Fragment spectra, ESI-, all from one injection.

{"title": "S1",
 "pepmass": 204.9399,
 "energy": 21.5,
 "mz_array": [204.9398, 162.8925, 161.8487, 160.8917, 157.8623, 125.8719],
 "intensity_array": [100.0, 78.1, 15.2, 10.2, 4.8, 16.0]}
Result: Likely inorganic or metal-containing ion. tR 2078 s.

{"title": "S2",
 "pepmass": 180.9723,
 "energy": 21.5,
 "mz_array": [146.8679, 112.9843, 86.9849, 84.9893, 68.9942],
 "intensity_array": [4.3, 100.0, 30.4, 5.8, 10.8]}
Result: Likely inorganic or metal-containing ion. tR 2079 s.

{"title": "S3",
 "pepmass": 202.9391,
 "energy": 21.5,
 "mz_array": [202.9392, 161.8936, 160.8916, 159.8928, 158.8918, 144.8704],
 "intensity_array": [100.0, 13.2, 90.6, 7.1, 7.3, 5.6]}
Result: Likely inorganic or metal-containing ion. tR 2077 s.

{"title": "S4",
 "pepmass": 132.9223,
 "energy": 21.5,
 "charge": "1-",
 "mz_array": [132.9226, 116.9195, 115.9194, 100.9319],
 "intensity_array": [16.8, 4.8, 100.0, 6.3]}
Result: Likely inorganic or metal-containing ion. This scan alone may not settle the call. tR 2079 s.

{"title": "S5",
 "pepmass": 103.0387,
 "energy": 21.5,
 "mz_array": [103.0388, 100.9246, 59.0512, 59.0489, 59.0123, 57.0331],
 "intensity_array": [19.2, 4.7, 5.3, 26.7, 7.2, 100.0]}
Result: Neutral losses: CO2 to 59.0489, CH2O2 to 57.0331. tR 2078 s.

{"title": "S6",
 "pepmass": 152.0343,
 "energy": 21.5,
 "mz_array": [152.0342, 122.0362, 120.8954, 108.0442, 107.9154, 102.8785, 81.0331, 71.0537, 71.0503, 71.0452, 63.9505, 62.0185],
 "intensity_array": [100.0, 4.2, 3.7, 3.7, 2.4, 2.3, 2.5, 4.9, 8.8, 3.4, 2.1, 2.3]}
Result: Neutral losses: CO2 to 108.0442. tR 2079 s.

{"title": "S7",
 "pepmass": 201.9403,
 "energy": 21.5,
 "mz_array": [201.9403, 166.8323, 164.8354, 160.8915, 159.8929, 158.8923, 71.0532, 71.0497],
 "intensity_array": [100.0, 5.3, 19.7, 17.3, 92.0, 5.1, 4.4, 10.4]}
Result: Likely inorganic or metal-containing ion. tR 2077 s.

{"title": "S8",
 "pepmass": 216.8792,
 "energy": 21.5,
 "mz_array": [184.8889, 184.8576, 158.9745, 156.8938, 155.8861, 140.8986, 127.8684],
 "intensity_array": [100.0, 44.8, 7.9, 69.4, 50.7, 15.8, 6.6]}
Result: Likely inorganic or metal-containing ion. tR 2078 s.

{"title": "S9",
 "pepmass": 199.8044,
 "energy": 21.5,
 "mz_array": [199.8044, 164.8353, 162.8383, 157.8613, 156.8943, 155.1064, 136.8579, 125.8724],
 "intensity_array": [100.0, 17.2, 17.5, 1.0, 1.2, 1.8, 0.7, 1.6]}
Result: Likely inorganic or metal-containing ion. tR 2078 s.

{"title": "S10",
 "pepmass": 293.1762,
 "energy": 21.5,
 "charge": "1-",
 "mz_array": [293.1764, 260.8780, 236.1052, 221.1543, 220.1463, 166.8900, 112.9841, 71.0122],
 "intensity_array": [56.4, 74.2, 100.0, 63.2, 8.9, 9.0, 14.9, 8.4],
 "ann": ["C17H25O4- (precursor)", "", "C13H16O4-•", "C14H21O2- loss of C3H4O2", "", "", "", ""]}
Result: Likely formula C17H26O4 ([M-H]-, ion C17H25O4-). This scan alone may not settle the call. tR 2078 s.

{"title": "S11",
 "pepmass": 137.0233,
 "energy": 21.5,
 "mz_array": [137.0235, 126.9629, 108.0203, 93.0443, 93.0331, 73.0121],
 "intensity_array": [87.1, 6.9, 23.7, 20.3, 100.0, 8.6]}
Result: Neutral losses: CO2 to 93.0331. tR 2077 s.

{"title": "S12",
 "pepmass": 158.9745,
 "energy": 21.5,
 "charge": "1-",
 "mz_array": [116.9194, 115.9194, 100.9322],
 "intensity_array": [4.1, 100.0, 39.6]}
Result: Likely inorganic or metal-containing ion. tR 2077 s.

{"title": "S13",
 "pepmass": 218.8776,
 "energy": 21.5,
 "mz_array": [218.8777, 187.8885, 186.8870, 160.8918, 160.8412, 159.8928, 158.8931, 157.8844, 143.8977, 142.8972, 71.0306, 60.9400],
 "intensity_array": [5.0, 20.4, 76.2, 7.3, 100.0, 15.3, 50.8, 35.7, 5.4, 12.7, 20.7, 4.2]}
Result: Likely inorganic or metal-containing ion. The spectrum may be mixed. tR 2079 s.

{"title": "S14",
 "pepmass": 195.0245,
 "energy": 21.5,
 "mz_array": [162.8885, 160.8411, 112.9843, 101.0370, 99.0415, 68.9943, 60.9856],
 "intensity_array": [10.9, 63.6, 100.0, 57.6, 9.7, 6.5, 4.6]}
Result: Likely inorganic or metal-containing ion. tR 2078 s.

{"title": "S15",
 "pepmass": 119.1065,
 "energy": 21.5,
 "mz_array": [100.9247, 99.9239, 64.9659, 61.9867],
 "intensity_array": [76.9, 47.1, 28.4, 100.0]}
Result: Likely inorganic or metal-containing ion. This scan alone may not settle the call. The spectrum may be mixed. tR 2079 s.

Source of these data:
Organism or sample type: Solanum lycopersicum
Mass spectrometer: Thermo Q Exactive Plus Orbitrap
Material: roots
Extract: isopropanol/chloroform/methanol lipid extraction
Treatment: control (no waterlogging)
Strain: Moneymaker
Method: C30 reversed phase, negative mode
This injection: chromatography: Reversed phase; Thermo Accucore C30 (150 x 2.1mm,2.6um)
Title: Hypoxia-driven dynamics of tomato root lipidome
